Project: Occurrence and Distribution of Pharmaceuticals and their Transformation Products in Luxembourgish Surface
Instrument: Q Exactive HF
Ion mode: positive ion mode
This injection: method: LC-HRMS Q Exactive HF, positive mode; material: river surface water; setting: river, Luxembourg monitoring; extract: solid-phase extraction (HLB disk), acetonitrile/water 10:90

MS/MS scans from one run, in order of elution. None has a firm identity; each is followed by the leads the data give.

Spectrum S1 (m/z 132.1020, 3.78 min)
strong (>30%): 86.0966 [C5H12N+ loss of CH2O2]
medium (5-30%): 117.0576 132.1023 [C6H14NO2+ precursor]
weak (<5%): 72.9372 114.0917 117.9461 128.1130
-> Tentatively Isoleucine, CCC(C)C(N)C(=O)O or a related isomer (C6H13NO2, [M+H]+). Likely class: Carboxylic acids and derivatives. Confidence 0.52.
Candidates for C6H13NO2 [M+H]+, with the chance of each: 52% Isoleucine, CCC(C)C(N)C(=O)O; 9% Leucine, CC(C)CC(N)C(=O)O; 3% Norleucine, CCCCC(N)C(=O)O; 36% not listed

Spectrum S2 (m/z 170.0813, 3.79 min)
strong (>30%): 122.0602 [C7H8NO+ loss of CH4O2] 152.0709 [C8H10NO2+ loss of H2O] 170.0818 [C8H12NO3+ precursor]
medium (5-30%): 92.0497 [C6H6N+ loss of C2H6O3] 140.0708 [C7H10NO2+ loss of CH2O]
weak (<5%): 93.0573 110.0604 112.1123 125.0156 152.1073
-> [M+H]+ of C8H11NO3, probably (3,4-dimethoxy-2-pyridinyl)methanol, COc1ccnc(CO)c1OC. Likely class: Pyridines and derivatives. Confidence 0.72.
Candidates for C8H11NO3 [M+H]+, with the chance of each: 72% (3,4-dimethoxy-2-pyridinyl)methanol, COc1ccnc(CO)c1OC; 28% not listed

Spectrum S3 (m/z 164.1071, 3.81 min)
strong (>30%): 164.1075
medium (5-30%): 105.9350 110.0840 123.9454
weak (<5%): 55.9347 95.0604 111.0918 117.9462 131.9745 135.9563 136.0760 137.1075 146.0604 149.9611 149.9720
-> Small ions: 136.0760 C8H10NO+, 95.0604 C5H7N2+. Formula: undetermined. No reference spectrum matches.

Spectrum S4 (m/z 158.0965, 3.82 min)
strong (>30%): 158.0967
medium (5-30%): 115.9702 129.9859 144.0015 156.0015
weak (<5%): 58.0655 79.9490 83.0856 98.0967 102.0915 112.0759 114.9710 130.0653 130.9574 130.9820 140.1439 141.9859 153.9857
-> Ion formula probably C11H12N+. The call may need more than this one scan.

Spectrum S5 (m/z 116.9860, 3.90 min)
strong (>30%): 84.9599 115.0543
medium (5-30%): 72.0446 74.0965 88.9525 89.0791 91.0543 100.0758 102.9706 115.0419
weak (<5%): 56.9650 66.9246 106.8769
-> Likely calcium adduct ion: CaC2H5O3+. Confidence 0.72.

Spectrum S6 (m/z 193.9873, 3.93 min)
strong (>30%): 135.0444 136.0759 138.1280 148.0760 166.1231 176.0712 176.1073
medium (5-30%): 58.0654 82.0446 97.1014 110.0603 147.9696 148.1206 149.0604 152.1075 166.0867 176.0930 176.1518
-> Formula: undetermined. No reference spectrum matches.

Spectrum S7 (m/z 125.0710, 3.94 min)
strong (>30%): 80.0497 [C5H6N+ loss of CH3NO] 98.0603 [C5H8NO+ loss of HCN] 125.0712 [C6H9N2O+ precursor]
medium (5-30%): 69.0449 [C3H5N2+ loss of C3H4O] 70.0653 [C4H8N+ loss of C2HNO] 79.0544 83.0605 [C4H7N2+ loss of C2H2O] 97.0651 111.0235
weak (<5%): 55.0545 69.0336 [C4H5O+ loss of C2H4N2] 81.0699 83.0493 97.0079 97.0286 97.0762 107.0605 107.0858
-> C6H9N2O+; most likely C6H8N2O as [M+H]+. No structure assigned. Confidence 0.76.

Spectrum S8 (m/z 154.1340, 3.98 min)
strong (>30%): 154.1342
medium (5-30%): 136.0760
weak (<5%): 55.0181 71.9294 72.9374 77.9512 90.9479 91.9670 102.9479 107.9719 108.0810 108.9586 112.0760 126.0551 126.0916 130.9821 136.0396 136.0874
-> Small ions: 108.0810 C7H10N+. Formula: undetermined. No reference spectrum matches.

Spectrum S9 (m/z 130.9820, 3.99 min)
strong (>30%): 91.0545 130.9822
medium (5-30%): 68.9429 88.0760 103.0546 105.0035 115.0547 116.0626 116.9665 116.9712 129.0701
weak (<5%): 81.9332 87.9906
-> Formula: undetermined. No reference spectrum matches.

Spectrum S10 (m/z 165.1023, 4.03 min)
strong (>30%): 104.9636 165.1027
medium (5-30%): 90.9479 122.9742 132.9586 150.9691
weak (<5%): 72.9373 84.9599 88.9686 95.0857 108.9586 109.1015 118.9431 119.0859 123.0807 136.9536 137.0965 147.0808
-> Ion formula probably C9H13N2O+. The call may need more than this one scan.

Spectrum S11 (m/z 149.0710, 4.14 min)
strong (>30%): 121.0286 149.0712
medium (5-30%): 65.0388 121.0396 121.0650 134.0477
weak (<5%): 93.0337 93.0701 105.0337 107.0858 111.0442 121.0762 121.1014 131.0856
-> The ion is C8H9N2O+.

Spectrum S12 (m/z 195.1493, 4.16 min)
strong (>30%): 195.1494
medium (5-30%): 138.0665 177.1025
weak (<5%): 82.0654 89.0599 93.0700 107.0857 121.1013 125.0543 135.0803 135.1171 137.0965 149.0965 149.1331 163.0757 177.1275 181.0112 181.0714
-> Ion formula probably C11H19N2O+. The call may need more than this one scan.

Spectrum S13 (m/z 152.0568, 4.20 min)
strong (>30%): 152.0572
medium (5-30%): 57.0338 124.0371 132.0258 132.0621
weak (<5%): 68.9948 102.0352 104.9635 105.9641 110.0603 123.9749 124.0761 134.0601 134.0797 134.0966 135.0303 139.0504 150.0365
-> Ion formula probably C5H6N5O+. The call may need more than this one scan.

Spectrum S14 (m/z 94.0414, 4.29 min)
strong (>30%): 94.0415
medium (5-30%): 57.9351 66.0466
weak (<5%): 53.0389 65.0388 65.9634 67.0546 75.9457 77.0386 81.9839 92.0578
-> Losses from the precursor: CO to 66.0466. Small ions: 77.0386 C6H5+, 65.0388 C5H5+, 53.0389 C4H5+. Formula: undetermined. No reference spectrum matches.

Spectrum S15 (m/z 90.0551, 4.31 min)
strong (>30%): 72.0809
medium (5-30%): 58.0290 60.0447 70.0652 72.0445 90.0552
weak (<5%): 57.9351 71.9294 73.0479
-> C3H8NO2+; most likely C3H7NO2 as [M+H]+. No structure assigned.

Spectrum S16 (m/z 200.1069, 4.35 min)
strong (>30%): 121.0650 [C8H9O+ loss of C5H5N] 182.1351
medium (5-30%): 80.0496 [C5H6N+ loss of C8H8O] 142.1037 200.1075 [C13H14NO+ precursor]
weak (<5%): 74.0966 88.0758 186.0242
-> C13H14NO+; most likely C13H14NO as [M]+. No structure assigned. Confidence 0.71.
Candidates for C13H13NO [M]+, with the chance of each: 16% 4-(2-pyridin-1-ium-1-ylethyl)phenolate, [O-]c1ccc(CC[n+]2ccccc2)cc1; 84% not listed

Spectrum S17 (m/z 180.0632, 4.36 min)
strong (>30%): 180.0634 [C7H9F3NO+ precursor]
medium (5-30%): 67.0544 [C5H7+ loss of C2H2F3NO] 126.0163 [C3H3F3NO+ loss of C4H6]
weak (<5%): 55.0545 [C4H7+ loss of C3H2F3NO] 85.0649 [C5H9O+ loss of C2F3N] 110.0603 [C6H8NO+ loss of CHF3] 132.0625 [C6H8F2N+ loss of CHFO] 148.0396 152.0319 [C5H5F3NO+ loss of C2H4] 152.0696 160.0567 [C7H8F2NO+ loss of HF] 162.0531 [C7H7F3N+ loss of H2O] 162.0916 173.0512
-> Ion formula probably C7H9F3NO+. Confidence 0.54.
Candidates for C7H8F3NO [M+H]+, with the chance of each: 13% O=C(N1C=CCCC1)C(F)(F)F (in silico); 87% not listed

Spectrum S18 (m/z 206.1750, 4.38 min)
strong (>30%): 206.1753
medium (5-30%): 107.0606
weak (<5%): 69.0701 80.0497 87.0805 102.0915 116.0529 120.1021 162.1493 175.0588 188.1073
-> C10H24NO3+; most likely C10H24NO3 as [M]+. No structure assigned.

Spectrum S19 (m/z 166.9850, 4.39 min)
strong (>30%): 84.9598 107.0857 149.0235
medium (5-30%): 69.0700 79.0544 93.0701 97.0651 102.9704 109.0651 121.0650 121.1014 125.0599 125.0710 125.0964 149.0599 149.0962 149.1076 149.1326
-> Formula: undetermined. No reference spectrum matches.

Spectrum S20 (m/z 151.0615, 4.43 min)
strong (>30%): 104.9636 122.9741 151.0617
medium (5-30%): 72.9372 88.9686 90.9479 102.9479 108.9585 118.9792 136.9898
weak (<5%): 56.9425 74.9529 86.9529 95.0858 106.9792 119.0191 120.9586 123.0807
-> Ion formula probably C6H7N4O+. The call may need more than this one scan. Some main peaks are unassigned, so the spectrum may be mixed.

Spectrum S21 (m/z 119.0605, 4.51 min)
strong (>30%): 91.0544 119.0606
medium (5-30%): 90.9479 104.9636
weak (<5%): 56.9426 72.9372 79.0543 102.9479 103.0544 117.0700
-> C7H7N2+; most likely C7H6N2 as [M+H]+. No structure assigned.

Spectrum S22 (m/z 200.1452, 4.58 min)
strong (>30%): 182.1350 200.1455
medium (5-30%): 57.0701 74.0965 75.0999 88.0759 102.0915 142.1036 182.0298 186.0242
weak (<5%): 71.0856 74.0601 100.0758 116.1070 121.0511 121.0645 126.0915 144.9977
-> Losses from the precursor: H2O to 182.1350. Small ions: 74.0965 C4H12N+, 71.0856 C5H11+, 57.0701 C4H9+. Formula: undetermined. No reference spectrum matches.

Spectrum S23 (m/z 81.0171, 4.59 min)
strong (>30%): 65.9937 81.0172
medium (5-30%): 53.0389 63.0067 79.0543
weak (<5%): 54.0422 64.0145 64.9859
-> Losses from the precursor: H2O to 63.0067. Formula: undetermined. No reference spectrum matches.

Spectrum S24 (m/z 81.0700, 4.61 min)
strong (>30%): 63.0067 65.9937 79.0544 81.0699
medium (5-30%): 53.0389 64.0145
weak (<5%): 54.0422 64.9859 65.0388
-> The ion is C6H9+. Possibly formed in the source.

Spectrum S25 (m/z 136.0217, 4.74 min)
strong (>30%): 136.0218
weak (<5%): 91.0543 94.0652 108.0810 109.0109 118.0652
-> Ion formula probably C7H6NS+.
